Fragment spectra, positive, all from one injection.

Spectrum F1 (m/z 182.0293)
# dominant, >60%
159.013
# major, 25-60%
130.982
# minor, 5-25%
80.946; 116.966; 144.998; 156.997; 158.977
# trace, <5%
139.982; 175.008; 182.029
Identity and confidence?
Likely inorganic or metal-containing ion. A better scan would help confirm this. RT = 0.9 min

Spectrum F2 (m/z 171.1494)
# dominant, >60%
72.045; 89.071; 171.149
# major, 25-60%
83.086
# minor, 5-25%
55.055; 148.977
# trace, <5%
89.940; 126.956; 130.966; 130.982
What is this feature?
Likely formula C9H18N2O ([M+H]+, ion C9H19N2O+). RT = 0.9 min.
Fragment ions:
m/z 55.055 C4H7+
m/z 72.045 C3H6NO+
m/z 83.086 C6H11+
m/z 89.071 C3H9N2O+
m/z 171.149 precursor
Ranked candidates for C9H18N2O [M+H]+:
3-Cyclohexyl-1,1-dimethylurea, CN(C)C(=O)NC1CCCCC1 0.14
other 0.86

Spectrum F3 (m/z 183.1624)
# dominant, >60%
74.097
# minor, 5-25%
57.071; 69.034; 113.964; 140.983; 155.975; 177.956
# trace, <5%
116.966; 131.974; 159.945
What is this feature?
Fragments with one fitting formula: 74.097 C4H12N+. Formula: undetermined. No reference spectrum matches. RT = 1.1 min

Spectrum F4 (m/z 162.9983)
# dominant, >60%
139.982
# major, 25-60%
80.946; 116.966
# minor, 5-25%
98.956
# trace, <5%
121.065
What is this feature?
Likely inorganic or metal-containing ion. RT = 1.1 min

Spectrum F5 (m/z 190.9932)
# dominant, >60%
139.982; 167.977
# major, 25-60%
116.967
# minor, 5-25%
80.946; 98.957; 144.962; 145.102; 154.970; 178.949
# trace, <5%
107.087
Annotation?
Likely inorganic or metal-containing ion. RT = 1.0 min

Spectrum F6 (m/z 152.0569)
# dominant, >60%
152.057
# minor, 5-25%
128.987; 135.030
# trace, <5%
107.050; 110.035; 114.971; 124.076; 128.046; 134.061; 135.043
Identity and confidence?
Ion formula C5H6N5O+; adduct and structure open. RT = 0.8 min

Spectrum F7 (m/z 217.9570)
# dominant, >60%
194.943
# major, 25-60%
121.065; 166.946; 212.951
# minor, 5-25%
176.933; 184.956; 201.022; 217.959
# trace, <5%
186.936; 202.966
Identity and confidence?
Likely inorganic or metal-containing ion. RT = 1.0 min

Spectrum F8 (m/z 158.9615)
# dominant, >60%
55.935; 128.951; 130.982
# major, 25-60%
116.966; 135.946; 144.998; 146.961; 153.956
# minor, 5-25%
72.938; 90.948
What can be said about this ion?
Likely inorganic or metal-containing ion. RT = 0.8 min

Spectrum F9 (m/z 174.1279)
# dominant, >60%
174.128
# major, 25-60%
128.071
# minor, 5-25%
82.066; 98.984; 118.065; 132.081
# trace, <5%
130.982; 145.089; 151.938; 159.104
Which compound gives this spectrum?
Likely formula C12H15N ([M+H]+, ion C12H16N+). RT = 0.8 min

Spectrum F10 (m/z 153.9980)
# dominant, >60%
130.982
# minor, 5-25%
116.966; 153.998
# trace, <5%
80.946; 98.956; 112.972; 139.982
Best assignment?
Likely inorganic or metal-containing ion. RT = 0.9 min

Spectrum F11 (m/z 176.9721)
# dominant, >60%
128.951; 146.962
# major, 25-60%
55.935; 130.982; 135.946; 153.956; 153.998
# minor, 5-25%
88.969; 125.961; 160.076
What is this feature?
Likely inorganic or metal-containing ion. RT = 1.0 min

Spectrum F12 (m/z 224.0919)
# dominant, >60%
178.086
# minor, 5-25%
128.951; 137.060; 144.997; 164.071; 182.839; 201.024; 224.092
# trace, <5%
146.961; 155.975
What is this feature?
Tentative composition C11H14NO4+. The call may need more than this one scan. RT = 0.8 min.
Fragment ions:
m/z 137.060 C8H9O2+
m/z 164.071 C9H10NO2+
m/z 178.086 C10H12NO2+
m/z 224.092 precursor
Ranked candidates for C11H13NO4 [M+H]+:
CC1(C(=O)O)NCCc2cc(O)c(O)cc21 0.35
CC1NC(C(=O)O)Cc2cc(O)c(O)cc21 0.10
other 0.55

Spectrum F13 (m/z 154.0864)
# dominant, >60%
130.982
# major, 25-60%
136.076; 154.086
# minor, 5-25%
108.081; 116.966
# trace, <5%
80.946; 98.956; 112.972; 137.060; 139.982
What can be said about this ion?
Ion formula C8H12NO2+; adduct and structure open. A better scan would help confirm this. RT = 1.1 min

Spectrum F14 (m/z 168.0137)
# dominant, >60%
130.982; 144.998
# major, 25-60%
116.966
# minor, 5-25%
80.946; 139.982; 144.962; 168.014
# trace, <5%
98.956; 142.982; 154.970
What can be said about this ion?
Likely inorganic or metal-containing ion. RT = 0.9 min

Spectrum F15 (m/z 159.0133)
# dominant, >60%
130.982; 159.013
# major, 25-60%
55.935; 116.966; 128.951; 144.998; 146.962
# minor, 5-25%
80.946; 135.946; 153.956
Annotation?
Likely inorganic or metal-containing ion. RT = 0.8 min

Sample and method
Source given for the study: environmental samples
Instrument: Q Exactive HF
Preparation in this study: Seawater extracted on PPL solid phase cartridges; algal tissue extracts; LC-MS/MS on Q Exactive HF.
Setting: kelp forest site 2
Material: algal tissue extract
Project: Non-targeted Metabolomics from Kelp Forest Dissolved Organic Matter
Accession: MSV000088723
